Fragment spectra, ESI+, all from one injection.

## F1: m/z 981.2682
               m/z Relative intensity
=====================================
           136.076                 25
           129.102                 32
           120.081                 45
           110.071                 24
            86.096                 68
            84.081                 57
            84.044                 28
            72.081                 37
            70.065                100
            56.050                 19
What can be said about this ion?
Fragments with one fitting formula: 120.081 C8H10N+, 86.096 C5H12N+, 84.081 C5H10N+, 72.081 C4H10N+, 70.065 C4H8N+. Retention 324 s.

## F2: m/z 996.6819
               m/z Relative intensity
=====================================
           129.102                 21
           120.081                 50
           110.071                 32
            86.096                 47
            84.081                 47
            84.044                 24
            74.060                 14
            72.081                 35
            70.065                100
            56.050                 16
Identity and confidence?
Fragments with one fitting formula: 120.081 C8H10N+, 86.096 C5H12N+, 84.081 C5H10N+, 72.081 C4H10N+, 70.065 C4H8N+. Retention 330 s.

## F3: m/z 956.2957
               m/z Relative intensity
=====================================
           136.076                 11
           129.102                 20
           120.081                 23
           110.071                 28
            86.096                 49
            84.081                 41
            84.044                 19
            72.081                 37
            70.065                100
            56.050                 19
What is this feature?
Fragments with one fitting formula: 110.071 C5H8N3+, 86.096 C5H12N+, 84.081 C5H10N+, 72.081 C4H10N+, 70.065 C4H8N+. Retention 338 s.

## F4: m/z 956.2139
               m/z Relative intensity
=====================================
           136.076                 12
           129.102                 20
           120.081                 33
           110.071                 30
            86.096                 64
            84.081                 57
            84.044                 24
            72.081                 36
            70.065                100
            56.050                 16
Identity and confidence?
Fragments with one fitting formula: 120.081 C8H10N+, 86.096 C5H12N+, 84.081 C5H10N+, 72.081 C4H10N+, 70.065 C4H8N+. Retention 335 s.

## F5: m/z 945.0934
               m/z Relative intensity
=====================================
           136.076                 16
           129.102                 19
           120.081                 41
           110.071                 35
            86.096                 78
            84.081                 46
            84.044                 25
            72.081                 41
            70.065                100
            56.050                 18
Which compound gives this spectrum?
Fragments with one fitting formula: 120.081 C8H10N+, 86.096 C5H12N+, 84.081 C5H10N+, 72.081 C4H10N+, 70.065 C4H8N+. Retention 336 s.

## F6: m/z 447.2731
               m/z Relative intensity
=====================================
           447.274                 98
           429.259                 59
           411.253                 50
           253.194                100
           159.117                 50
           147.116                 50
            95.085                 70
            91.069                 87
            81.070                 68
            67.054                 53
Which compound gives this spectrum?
Losses from the precursor: 2 H2O to 411.253. Peaks explained: 253.194 C19H25+, 95.085 C7H11+. Best ion formula, uncertain: C26H39O6+. Retention 332 s.

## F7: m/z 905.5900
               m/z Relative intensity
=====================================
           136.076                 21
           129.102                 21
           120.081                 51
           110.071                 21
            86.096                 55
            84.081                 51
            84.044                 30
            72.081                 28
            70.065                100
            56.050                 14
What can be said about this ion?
Fragments with one fitting formula: 120.081 C8H10N+, 86.096 C5H12N+, 84.081 C5H10N+, 84.044 C4H6NO+, 70.065 C4H8N+. Retention 320 s.

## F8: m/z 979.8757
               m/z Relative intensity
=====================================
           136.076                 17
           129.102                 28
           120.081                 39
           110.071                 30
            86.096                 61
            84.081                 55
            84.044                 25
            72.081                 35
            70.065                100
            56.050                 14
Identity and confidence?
Fragments with one fitting formula: 120.081 C8H10N+, 86.096 C5H12N+, 84.081 C5H10N+, 72.081 C4H10N+, 70.065 C4H8N+. Retention 316 s.

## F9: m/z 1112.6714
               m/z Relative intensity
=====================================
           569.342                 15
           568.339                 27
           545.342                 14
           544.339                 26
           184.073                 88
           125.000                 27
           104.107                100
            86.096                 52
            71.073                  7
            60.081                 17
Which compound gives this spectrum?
Fragments with one fitting formula: 104.107 C5H14NO+, 86.096 C5H12N+, 60.081 C3H10N+. Retention 439 s.

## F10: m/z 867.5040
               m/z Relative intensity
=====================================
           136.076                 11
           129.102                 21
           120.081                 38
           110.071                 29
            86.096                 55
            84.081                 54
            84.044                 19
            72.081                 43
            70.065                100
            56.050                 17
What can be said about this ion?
Fragments with one fitting formula: 120.081 C8H10N+, 86.096 C5H12N+, 84.081 C5H10N+, 72.081 C4H10N+, 70.065 C4H8N+. Retention 317 s.

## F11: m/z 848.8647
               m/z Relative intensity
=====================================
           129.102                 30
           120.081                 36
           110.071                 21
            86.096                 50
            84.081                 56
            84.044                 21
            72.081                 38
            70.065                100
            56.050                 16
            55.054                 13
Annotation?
Fragments with one fitting formula: 120.081 C8H10N+, 86.096 C5H12N+, 84.081 C5H10N+, 72.081 C4H10N+, 70.065 C4H8N+. Retention 319 s.

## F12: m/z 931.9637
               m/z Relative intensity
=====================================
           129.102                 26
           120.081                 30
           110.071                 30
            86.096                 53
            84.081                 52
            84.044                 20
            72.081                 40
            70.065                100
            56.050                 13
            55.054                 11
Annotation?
Fragments with one fitting formula: 120.081 C8H10N+, 86.096 C5H12N+, 84.081 C5H10N+, 72.081 C4H10N+, 70.065 C4H8N+. Retention 311 s.

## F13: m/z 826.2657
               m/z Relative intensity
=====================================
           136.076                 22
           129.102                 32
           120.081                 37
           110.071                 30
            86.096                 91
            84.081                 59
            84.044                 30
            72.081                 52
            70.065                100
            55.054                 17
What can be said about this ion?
Fragments with one fitting formula: 120.081 C8H10N+, 86.096 C5H12N+, 84.081 C5H10N+, 72.081 C4H10N+, 70.065 C4H8N+. Retention 314 s.

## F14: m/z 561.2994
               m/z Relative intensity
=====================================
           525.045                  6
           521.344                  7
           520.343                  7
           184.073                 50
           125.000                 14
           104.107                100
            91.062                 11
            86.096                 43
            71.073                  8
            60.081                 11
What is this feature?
Fragments with one fitting formula: 104.107 C5H14NO+, 86.096 C5H12N+, 60.081 C3H10N+. Retention 442 s.

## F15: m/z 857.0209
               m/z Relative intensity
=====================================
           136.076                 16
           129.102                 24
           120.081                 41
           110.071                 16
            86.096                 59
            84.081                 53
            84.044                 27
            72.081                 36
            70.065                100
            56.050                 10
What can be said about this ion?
Fragments with one fitting formula: 120.081 C8H10N+, 86.096 C5H12N+, 84.081 C5H10N+, 72.081 C4H10N+, 70.065 C4H8N+. Retention 316 s.

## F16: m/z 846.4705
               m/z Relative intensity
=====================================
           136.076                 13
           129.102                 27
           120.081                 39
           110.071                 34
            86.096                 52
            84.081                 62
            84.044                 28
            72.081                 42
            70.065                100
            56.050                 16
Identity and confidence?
Fragments with one fitting formula: 120.081 C8H10N+, 86.096 C5H12N+, 84.081 C5H10N+, 72.081 C4H10N+, 70.065 C4H8N+. Retention 319 s.

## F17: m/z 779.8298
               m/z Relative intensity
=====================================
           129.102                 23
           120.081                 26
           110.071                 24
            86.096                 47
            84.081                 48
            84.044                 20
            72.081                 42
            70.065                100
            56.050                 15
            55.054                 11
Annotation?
Fragments with one fitting formula: 120.081 C8H10N+, 86.096 C5H12N+, 84.081 C5H10N+, 72.081 C4H10N+, 70.065 C4H8N+. Retention 311 s.

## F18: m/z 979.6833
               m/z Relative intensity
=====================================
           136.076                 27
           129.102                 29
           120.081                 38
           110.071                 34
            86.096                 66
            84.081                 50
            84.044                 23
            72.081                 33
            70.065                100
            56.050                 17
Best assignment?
Fragments with one fitting formula: 120.081 C8H10N+, 110.071 C5H8N3+, 86.096 C5H12N+, 84.081 C5H10N+, 70.065 C4H8N+. Retention 334 s.

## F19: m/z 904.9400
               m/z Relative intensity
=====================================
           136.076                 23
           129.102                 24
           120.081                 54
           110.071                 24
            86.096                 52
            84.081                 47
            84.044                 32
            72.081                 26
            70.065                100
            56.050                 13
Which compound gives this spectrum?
Fragments with one fitting formula: 120.081 C8H10N+, 86.096 C5H12N+, 84.081 C5H10N+, 84.044 C4H6NO+, 70.065 C4H8N+. Retention 316 s.

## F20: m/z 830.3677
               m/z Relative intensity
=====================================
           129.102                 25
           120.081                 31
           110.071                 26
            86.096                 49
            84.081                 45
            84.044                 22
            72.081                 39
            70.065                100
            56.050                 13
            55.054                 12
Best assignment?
Fragments with one fitting formula: 120.081 C8H10N+, 86.096 C5H12N+, 84.081 C5H10N+, 72.081 C4H10N+, 70.065 C4H8N+. Retention 315 s.

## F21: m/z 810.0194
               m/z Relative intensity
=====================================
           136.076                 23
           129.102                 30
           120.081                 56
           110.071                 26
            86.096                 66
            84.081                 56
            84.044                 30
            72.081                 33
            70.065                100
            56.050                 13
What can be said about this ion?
Fragments with one fitting formula: 120.081 C8H10N+, 86.096 C5H12N+, 84.081 C5H10N+, 72.081 C4H10N+, 70.065 C4H8N+. Retention 315 s.

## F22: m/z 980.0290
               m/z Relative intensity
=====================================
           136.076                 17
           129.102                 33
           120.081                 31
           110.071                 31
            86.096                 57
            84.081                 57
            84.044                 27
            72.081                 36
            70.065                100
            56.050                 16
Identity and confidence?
Fragments with one fitting formula: 129.102 C6H13N2O+, 86.096 C5H12N+, 84.081 C5H10N+, 72.081 C4H10N+, 70.065 C4H8N+. Retention 316 s.

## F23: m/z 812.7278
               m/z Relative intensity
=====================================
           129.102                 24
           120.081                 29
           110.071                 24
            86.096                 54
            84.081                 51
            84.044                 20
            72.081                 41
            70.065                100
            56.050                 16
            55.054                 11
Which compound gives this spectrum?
Fragments with one fitting formula: 120.081 C8H10N+, 86.096 C5H12N+, 84.081 C5H10N+, 72.081 C4H10N+, 70.065 C4H8N+. Retention 310 s.

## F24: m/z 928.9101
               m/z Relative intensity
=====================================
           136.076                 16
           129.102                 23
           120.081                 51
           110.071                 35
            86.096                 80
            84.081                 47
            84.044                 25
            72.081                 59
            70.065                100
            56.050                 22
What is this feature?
Fragments with one fitting formula: 120.081 C8H10N+, 86.096 C5H12N+, 84.081 C5H10N+, 72.081 C4H10N+, 70.065 C4H8N+. Retention 334 s.

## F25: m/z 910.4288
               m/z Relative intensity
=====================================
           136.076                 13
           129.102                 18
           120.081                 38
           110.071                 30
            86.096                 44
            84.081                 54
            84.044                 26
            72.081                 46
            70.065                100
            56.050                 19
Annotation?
Fragments with one fitting formula: 120.081 C8H10N+, 86.096 C5H12N+, 84.081 C5H10N+, 72.081 C4H10N+, 70.065 C4H8N+. Retention 335 s.

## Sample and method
Organism: Mus musculus
Acquired on: Q Exactive
Material: liver
Genotype: Baat knockout
Extract: 70% methanol
Dataset: BAAT knockout mouse metabolome
